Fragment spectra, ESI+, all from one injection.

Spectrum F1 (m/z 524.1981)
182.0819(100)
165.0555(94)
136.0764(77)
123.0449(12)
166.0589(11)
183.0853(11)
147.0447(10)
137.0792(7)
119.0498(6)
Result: Best ion formula, uncertain: C19H35NNaO14+. This ion alone may not settle the call. It comes off at 0.4 min.
Peak assignments: 182.0819 = C9H12NO3+; 165.0555 = C9H9O3+; 147.0447 = C9H7O2+; 136.0764 = C8H10NO+; 123.0449 = C7H7O2+; 119.0498 = C8H7O+

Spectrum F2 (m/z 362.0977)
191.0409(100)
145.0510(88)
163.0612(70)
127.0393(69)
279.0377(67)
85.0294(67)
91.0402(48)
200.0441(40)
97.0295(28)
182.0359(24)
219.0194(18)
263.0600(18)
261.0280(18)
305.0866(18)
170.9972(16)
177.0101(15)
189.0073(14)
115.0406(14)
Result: Neutral losses: C6H10O5 to 200.0441. By mass alone: 97.0295 C5H5O2+, 91.0402 C3H7O3+, 85.0294 C4H5O2+. Formula candidates: C14H17N3NaO7+ (score 0.11, explains 86%). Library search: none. It comes off at 0.4 min.

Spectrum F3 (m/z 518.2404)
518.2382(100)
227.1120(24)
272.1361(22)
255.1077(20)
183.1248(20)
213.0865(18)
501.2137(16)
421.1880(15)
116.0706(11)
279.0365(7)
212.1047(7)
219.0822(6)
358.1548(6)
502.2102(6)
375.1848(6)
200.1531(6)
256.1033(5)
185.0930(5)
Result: Neutral losses: NH3 to 501.2137. By mass alone: 116.0706 C5H10NO2+. Formula: undetermined. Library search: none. It comes off at 0.7 min.

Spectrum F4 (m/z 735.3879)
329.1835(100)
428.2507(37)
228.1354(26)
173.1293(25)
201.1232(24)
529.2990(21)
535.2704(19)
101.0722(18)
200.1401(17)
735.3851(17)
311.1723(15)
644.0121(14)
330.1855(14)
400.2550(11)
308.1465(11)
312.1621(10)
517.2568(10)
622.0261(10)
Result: Best ion formula, uncertain: C30H55N8O13+. It comes off at 1.8 min.
Peak assignments: 735.3851 = precursor; 312.1621 = C19H22NO3+; 228.1354 = C10H18N3O3+; 200.1401 = C9H18N3O2+; 173.1293 = C8H17N2O2+; 101.0722 = C4H9N2O+

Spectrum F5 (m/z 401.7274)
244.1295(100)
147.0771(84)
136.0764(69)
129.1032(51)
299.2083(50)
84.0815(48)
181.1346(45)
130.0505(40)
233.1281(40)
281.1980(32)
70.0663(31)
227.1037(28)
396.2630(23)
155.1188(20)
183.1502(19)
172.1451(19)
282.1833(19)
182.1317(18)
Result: By mass alone: 172.1451 C8H18N3O+, 155.1188 C8H15N2O+, 147.0771 C5H11N2O3+, 130.0505 C5H8NO3+, 129.1032 C6H13N2O+, 84.0815 C5H10N+, 70.0663 C4H8N+. Formula: undetermined. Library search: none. It comes off at 2.9 min.

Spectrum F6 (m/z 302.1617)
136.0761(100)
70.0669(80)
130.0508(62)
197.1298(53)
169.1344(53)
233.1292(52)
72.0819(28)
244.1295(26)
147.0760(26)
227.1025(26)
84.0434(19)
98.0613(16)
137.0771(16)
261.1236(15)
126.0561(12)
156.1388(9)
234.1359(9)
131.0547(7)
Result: By mass alone: 130.0508 C5H8NO3+, 126.0561 C6H8NO2+, 98.0613 C5H8NO+, 72.0819 C4H10N+. Formula: undetermined. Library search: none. It comes off at 3.0 min.

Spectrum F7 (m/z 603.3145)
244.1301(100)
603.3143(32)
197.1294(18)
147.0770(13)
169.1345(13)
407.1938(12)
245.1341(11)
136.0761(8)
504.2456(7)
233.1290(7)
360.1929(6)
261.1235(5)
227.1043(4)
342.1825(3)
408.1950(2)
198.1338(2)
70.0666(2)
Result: Likely CC(C)C(N)C(=O)N1CCCC1C(=O)NC(Cc1ccc(O)cc1)C(=O)N1CCCC1C(=O)NC(CCC(N)=O)C(=O)O or a close isomer (C29H42N6O8, [M+H]+). Likely class: Polypeptides. It comes off at 3.0 min.
Possible structures for C29H42N6O8 [M+H]+ (probability): CC(C)C(N)C(=O)N1CCCC1C(=O)NC(Cc1ccc(O)cc1)C(=O)N1CCCC1C(=O)NC(CCC(N)=O)C(=O)O, p=0.78; none of these, p=0.22
Peak assignments: 603.3143 = precursor; 407.1938 = C19H27N4O6+; 244.1301 = C10H18N3O4+; 233.1290 = C13H17N2O2+; 197.1294 = C10H17N2O2+; 169.1345 = C9H17N2O+; 147.0770 = C5H11N2O3+; 136.0761 = C8H10NO+

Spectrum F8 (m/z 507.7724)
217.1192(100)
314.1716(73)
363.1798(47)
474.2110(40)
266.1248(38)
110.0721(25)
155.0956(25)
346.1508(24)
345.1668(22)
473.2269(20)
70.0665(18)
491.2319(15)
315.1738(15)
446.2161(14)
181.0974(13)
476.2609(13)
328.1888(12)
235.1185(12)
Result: By mass alone: 110.0721 C5H8N3+. Formula: undetermined. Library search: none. It comes off at 3.1 min.

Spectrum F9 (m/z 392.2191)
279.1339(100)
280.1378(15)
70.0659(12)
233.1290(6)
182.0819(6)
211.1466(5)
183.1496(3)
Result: Best ion formula, uncertain: C20H30N3O5+. The call may need more than this one scan. It comes off at 3.2 min.

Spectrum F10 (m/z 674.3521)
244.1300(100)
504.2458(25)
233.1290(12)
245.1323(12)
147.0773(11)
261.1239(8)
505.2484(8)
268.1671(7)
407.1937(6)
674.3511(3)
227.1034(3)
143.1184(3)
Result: Tentatively CC(N)C(=O)NC(C(=O)N1CCCC1C(=O)NC(Cc1ccc(O)cc1)C(=O)N1CCCC1C(=O)NC(CCC(N)=O)C(=O)O)C(C)C or a related isomer (C32H47N7O9, [M+H]+). It comes off at 3.2 min.
Possible structures for C32H47N7O9 [M+H]+ (probability): CC(N)C(=O)NC(C(=O)N1CCCC1C(=O)NC(Cc1ccc(O)cc1)C(=O)N1CCCC1C(=O)NC(CCC(N)=O)C(=O)O)C(C)C, p=0.51; none of these, p=0.49
Peak assignments: 674.3511 = precursor; 504.2458 = C19H34N7O9+; 268.1671 = C13H22N3O3+; 244.1300 = C10H18N3O4+; 147.0773 = C5H11N2O3+

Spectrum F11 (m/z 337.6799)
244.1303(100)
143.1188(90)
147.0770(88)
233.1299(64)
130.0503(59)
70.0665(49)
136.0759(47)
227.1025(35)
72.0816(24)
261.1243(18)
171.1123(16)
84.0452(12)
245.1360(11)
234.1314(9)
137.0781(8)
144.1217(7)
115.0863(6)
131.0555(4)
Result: By mass alone: 130.0503 C5H8NO3+, 84.0452 C4H6NO+, 72.0816 C4H10N+. Formula: undetermined. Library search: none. It comes off at 3.2 min.

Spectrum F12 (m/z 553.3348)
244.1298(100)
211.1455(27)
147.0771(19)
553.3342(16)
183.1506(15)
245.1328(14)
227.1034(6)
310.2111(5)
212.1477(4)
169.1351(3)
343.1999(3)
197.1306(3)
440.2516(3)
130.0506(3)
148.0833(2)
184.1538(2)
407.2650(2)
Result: Tentatively CC(C)CC(N)C(=O)N1CCCC1C(=O)NC(C(=O)N1CCCC1C(=O)NC(CCC(N)=O)C(=O)O)C(C)C or a related isomer (C26H44N6O7, [M+H]+). It comes off at 3.4 min.
Possible structures for C26H44N6O7 [M+H]+ (probability): CC(C)CC(N)C(=O)N1CCCC1C(=O)NC(C(=O)N1CCCC1C(=O)NC(CCC(N)=O)C(=O)O)C(C)C, p=0.54; CCC(C)C(N)C(=O)N1CCCC1C(=O)NC(C(=O)N1CCCC1C(=O)NC(CCC(N)=O)C(=O)O)C(C)C (in silico), p=0.07; none of these, p=0.39
Peak assignments: 553.3342 = precursor; 310.2111 = C11H28N5O5+; 244.1298 = C10H18N3O4+; 227.1034 = C10H15N2O4+; 211.1455 = C11H19N2O2+; 183.1506 = C10H19N2O+; 147.0771 = C5H11N2O3+

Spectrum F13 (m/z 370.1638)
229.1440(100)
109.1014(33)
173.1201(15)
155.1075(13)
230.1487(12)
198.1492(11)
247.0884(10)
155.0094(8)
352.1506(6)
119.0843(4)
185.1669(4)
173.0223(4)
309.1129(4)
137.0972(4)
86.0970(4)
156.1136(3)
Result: A weak lead: LPE 9:1;O, C14H28NO8P, [M+H]+. It comes off at 3.5 min.
Peak assignments: 229.1440 = C12H21O4+; 198.1492 = C11H20NO2+; 173.1201 = C12H15N+•; 155.1075 = C9H15O2+; 109.1014 = C8H13+

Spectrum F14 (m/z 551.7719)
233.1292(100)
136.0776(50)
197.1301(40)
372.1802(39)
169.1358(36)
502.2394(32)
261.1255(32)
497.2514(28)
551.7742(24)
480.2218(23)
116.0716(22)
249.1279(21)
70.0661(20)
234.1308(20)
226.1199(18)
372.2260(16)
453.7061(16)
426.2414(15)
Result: By mass alone: 116.0716 C5H10NO2+, 70.0661 C4H8N+. Formula: undetermined. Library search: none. It comes off at 3.5 min.

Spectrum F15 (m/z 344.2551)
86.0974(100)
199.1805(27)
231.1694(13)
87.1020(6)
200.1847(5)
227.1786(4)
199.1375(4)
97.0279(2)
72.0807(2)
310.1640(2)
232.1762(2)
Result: Ion C17H34N3O4+, likely [M+H]+ of C17H33N3O4; structure open. This scan alone may not settle the call. It comes off at 3.5 min.
Peak assignments: 86.0974 = C5H12N+

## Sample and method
Source given for the study: food metagenome
Mass spectrometer: maXis
Preparation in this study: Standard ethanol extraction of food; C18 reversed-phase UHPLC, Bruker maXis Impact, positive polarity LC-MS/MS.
Sample: food item: butter; method: C18 RP-UHPLC, positive polarity, maXis Impact; extract: ethanol; material: food
Data set: GFOP - Food - Plate9 complex
